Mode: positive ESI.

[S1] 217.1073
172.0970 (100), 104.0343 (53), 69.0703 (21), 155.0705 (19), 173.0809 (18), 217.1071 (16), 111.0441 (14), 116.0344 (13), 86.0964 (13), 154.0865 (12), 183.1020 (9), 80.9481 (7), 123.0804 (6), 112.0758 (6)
Fragments with one fitting formula: 173.0809 C8H13O4+, 172.0970 C8H14NO3+, 155.0705 C8H11O3+, 154.0865 C8H12NO2+, 123.0804 C8H11O+, 112.0758 C6H10NO+, 111.0441 C6H7O2+, 86.0964 C5H12N+, 69.0703 C5H9+. Formula: undetermined. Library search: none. Retention 129 s.

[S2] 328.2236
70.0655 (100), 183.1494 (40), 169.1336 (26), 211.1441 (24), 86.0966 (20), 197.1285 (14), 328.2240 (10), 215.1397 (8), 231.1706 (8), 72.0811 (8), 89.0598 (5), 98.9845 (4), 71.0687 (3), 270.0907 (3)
[M+H]+ of C16H29N3O4; a weak lead is CCC(C)C(NC(=O)C1CCCN1C(=O)C(N)C(C)C)C(=O)O or something close to it. Retention 130 s.
Annotated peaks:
  70.0655: C4H8N+
  72.0811: C4H10N+
  86.0966: C5H12N+
  169.1336: C9H17N2O+ (C7H13NO3 lost)
  183.1494: C10H19N2O+ (C6H11NO3 lost)
  197.1285: C10H17N2O2+ (C6H13NO2 lost)
  211.1441: C11H19N2O2+ (C5H11NO2 lost)
  215.1397: C10H19N2O3+ (C6H11NO lost)
  231.1706: C11H23N2O3+ (C5H7NO lost)
  328.2240: C16H30N3O4+ (precursor)
Structure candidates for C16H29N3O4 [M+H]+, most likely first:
  Ile-Pro-Val, CCC(C)C(N)C(=O)N1CCCC1C(=O)NC(C(=O)O)C(C)C (28%)
  Leu-Pro-Val, CC(C)CC(N)C(=O)N1CCCC1C(=O)NC(C(=O)O)C(C)C (10%)
  CCC(C)C(NC(=O)C1CCCN1C(=O)C(N)C(C)C)C(=O)O (3%)
  something else (59%)

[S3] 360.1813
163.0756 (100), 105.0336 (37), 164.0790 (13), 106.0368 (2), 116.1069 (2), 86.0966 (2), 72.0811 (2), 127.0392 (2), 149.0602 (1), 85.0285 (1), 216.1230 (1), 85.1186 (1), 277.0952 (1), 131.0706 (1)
[M+NH4]+ of C20H22O5; best candidate, uncertain: Di(propylene glycol) dibenzoate, CC(COCC(C)OC(=O)c1ccccc1)OC(=O)c1ccccc1. Retention 120 s.
Annotated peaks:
  105.0336: C7H5O+
  163.0756: C10H11O2+ (C10H15NO3 lost)
Structure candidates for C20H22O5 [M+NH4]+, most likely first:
  Di(propylene glycol) dibenzoate, CC(COCC(C)OC(=O)c1ccccc1)OC(=O)c1ccccc1 (63%)
  2-(2-benzoyloxypropoxy)propyl benzoate, CC(COC(=O)c1ccccc1)OCC(C)OC(=O)c1ccccc1 (14%)
  2-(1-benzoyloxypropan-2-yloxy)propyl benzoate, CC(COC(=O)c1ccccc1)OC(C)COC(=O)c1ccccc1 (6%)
  3-(3-benzoyloxypropoxy)propyl benzoate, O=C(OCCCOCCCOC(=O)c1ccccc1)c1ccccc1 (4%)
  something else (13%)

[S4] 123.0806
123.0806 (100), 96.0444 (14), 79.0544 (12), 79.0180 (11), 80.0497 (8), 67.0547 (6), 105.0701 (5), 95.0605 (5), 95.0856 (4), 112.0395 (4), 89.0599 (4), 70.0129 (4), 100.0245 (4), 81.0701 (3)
Likely formula C8H10O ([M+H]+, ion C8H11O+). Retention 125 s.

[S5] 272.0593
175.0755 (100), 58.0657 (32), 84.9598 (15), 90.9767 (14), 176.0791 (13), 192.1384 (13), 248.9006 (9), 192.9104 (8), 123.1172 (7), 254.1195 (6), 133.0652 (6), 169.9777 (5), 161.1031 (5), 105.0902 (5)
Fragments with one fitting formula: 58.0657 C3H8N+. Ranked ion formulas (unconfirmed): C11H14NO5S+, score 0.16. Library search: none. Retention 119 s.

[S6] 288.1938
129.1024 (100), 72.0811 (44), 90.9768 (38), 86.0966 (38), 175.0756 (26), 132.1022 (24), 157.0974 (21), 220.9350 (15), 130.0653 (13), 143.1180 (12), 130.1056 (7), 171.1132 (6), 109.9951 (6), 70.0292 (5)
Fragments with one fitting formula: 171.1132 C8H15N2O2+, 157.0974 C7H13N2O2+, 143.1180 C7H15N2O+, 132.1022 C6H14NO2+, 129.1024 C6H13N2O+, 86.0966 C5H12N+, 72.0811 C4H10N+, 70.0292 C3H4NO+. Commonly read as 86.0966 (leucine or isoleucine immonium), though other structures fit. Formula: undetermined. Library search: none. Retention 123 s.

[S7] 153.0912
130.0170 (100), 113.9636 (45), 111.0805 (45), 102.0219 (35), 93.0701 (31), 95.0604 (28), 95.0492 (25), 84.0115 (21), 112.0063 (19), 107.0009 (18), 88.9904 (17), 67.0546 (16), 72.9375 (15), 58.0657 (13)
Likely formula C9H12O2 ([M+H]+, ion C9H13O2+). Much of the strong signal is not assigned to this ion. Retention 126 s.

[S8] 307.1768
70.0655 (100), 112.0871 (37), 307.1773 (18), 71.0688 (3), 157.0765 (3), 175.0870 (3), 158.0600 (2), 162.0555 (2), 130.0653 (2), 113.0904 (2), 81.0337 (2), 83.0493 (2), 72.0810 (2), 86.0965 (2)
Ion formula probably C15H23N4O3+. This scan alone may not settle the call. Retention 119 s.
Annotated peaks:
  70.0655: C4H8N+
  112.0871: C5H10N3+ (C10H13NO3 lost)
  307.1773: C15H23N4O3+ (precursor)

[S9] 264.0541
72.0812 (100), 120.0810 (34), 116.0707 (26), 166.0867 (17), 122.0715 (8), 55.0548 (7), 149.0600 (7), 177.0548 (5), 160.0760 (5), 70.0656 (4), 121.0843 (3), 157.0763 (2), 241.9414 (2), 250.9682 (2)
Ion formula probably C9H14NO6S+. This ion alone may not settle the call. Retention 118 s.
Annotated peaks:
  55.0548: C4H7+
  166.0867: C9H12NO2+ (H2O4S lost)

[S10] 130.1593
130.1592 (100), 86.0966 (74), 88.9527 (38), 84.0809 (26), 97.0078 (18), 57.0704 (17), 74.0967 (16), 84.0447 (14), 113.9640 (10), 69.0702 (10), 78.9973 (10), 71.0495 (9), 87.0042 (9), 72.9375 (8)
Ion formula probably C8H20N+. This scan alone may not settle the call. Retention 127 s.

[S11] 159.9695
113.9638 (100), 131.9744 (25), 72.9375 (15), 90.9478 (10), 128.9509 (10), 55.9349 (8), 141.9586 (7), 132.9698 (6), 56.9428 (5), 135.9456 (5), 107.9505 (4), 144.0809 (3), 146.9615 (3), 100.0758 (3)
Likely inorganic or metal-containing ion. Retention 130 s.

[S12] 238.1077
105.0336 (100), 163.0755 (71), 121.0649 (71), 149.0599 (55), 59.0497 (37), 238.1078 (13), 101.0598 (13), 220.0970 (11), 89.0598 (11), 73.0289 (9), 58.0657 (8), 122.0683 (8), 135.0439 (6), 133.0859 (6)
[M+H]+ of C12H15NO4, probably 4-[2-(4-hydroxyphenyl)ethylamino]-4-oxobutanoic acid, O=C(O)CCC(=O)NCCc1ccc(O)cc1. Likely class: Phenols. Retention 123 s.
Annotated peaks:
  58.0657: C3H8N+ (C9H8O4 lost)
  59.0497: C3H7O+ (C9H9NO3 lost)
  73.0289: C3H5O2+ (C9H11NO2 lost)
  89.0598: C4H9O2+ (C8H7NO2 lost)
  101.0598: C5H9O2+ (C7H7NO2 lost)
  105.0336: C7H5O+ (C5H11NO3 lost)
  121.0649: C8H9O+ (C4H7NO3 lost)
  133.0859: C6H13O3+ (C6H3NO lost)
  135.0439: C8H7O2+ (C4H9NO2 lost)
  149.0599: C9H9O2+ (C3H7NO2 lost)
  163.0755: C10H11O2+ (C2H5NO2 lost)
  220.0970: C12H14NO3+ (H2O lost)
  238.1078: C12H16NO4+ (precursor)
Structure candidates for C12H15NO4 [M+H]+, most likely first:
  4-[2-(4-hydroxyphenyl)ethylamino]-4-oxobutanoic acid, O=C(O)CCC(=O)NCCc1ccc(O)cc1 (71%)
  something else (29%)

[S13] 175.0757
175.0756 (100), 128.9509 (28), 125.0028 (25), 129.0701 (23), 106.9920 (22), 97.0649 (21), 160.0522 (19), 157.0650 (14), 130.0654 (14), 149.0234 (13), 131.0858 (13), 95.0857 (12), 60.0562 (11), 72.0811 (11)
Precursor loses H2O to 157.0650, CO2 to 131.0858, CH2O2 to 129.0701. Fragments with one fitting formula: 131.0858 C10H11+, 130.0654 C9H8N+, 129.0701 C10H9+, 97.0649 C6H9O+, 95.0857 C7H11+, 72.0811 C4H10N+. Commonly read as 130.0654 (indole methylene), though other structures fit. Formula: undetermined. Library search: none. Retention 120 s.

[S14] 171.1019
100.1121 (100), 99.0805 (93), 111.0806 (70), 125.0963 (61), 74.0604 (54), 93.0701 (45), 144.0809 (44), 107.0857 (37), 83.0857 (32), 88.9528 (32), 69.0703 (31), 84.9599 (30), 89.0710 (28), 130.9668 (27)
Likely formula C9H14O3 ([M+H]+, ion C9H15O3+). Retention 124 s.
Annotated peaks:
  69.0703: C5H9+ (C4H6O3 lost)
  83.0857: C6H11+ (C3H4O3 lost)
  93.0701: C7H9+ (C2H6O3 lost)
  99.0805: C6H11O+ (C3H4O2 lost)
  107.0857: C8H11+ (CH2O2 + H2O lost)
  111.0806: C7H11O+ (C2H4O2 lost)
  125.0963: C8H13O+ (CH2O2 lost)

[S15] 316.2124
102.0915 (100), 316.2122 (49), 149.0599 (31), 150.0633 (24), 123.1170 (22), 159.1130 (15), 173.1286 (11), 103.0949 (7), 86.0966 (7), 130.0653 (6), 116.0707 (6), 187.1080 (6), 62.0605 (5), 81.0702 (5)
Likely formula C16H29NO5 ([M+H]+, ion C16H30NO5+). Likely class: Fatty Acyls. Retention 122 s.
Annotated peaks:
  62.0605: C2H8NO+
  81.0702: C6H9+
  86.0966: C5H12N+
  102.0915: C5H12NO+
  116.0707: C5H10NO2+
  123.1170: C9H15+ (C7H15NO5 lost)
  130.0653: C9H8N+ (C7H22O5 lost)
  149.0599: C9H9O2+ (C7H21NO3 lost)
  316.2122: C16H30NO5+ (precursor)
Structure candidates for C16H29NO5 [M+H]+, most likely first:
  COC(=O)CCC(=O)OCCN1C(C)(C)CC(O)CC1(C)C (11%)
  COC(=O)CCC(=O)OC1CC(C)(C)N(CCO)C(C)(C)C1 (in silico) (6%)
  something else (83%)

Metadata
Source: Mus musculus
MS platform: Q Exactive
Material: feces
Method: C18 positive mode DDA Q Exactive
Study: Maternal Infant Mouse Antibiotics
